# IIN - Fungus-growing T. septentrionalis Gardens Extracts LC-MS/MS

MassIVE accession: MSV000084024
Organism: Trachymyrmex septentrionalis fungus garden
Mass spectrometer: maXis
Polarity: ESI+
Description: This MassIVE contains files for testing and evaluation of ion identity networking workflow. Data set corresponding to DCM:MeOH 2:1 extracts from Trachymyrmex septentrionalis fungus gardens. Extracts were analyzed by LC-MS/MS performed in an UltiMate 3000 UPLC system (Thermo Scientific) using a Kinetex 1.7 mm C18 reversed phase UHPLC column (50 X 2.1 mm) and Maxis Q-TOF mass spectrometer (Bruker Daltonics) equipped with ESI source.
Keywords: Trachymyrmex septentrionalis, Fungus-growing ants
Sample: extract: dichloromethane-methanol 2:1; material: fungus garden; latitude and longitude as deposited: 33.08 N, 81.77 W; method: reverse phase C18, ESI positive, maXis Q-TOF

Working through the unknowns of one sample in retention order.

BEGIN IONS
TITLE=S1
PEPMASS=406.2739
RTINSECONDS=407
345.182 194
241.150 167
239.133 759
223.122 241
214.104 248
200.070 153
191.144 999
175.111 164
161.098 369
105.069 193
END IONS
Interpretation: Tentative composition C27H36NO2+.

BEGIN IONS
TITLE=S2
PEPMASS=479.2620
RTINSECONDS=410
479.268 457 precursor
367.137 172 C17H28NaO3S2+
319.164 147
318.164 999
206.036 154
205.030 100
184.090 145
183.080 133
157.063 340 C9H10NaO+
156.053 837
END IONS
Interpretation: Tentative composition C25H44NaO3S2+. Confidence 0.65.

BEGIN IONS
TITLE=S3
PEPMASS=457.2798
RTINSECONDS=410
296.171 207
295.171 849 C17H27O2S+
277.164 658
179.052 311 C10H11OS+
167.050 250
165.037 608 C9H9OS+
136.085 219
135.081 999 C9H11O+
134.070 303
133.064 674 C9H9O+
END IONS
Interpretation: Likely formula C25H44O3S2 ([M+H]+, ion C25H45O3S2+). Confidence 0.81.

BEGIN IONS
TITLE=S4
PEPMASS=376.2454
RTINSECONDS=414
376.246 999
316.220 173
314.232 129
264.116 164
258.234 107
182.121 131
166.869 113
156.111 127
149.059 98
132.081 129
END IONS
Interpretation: Tentative composition C20H35NNaO4+. This scan alone may not settle the call.

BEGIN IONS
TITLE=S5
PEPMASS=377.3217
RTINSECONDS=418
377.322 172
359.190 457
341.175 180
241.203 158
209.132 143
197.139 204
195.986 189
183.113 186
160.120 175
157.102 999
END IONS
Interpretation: Tentative composition C28H41+. This scan alone may not settle the call. Much of the strong signal is not assigned to this ion.

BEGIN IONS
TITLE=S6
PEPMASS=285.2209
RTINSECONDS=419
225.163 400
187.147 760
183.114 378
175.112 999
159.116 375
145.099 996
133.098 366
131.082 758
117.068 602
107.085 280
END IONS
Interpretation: Composition C20H29O+; not identified further. This scan alone may not settle the call. Much of the strong signal is not assigned to this ion.

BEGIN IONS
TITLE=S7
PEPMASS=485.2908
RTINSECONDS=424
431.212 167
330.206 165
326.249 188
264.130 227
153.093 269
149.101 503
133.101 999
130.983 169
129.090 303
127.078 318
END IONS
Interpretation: Tentative composition C29H41O6+. This scan alone may not settle the call. Much of the strong signal is not assigned to this ion.

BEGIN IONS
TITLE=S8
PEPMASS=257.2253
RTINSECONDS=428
187.145 999
175.148 891 C13H19+
159.116 415 C12H15+
145.100 351 C11H13+
135.114 240
133.101 877 C10H13+
131.085 506 C10H11+
119.084 426 C9H11+
107.086 405 C8H11+
105.069 486 C8H9+
END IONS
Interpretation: Composition C19H29+; not identified further. Confidence 0.99.
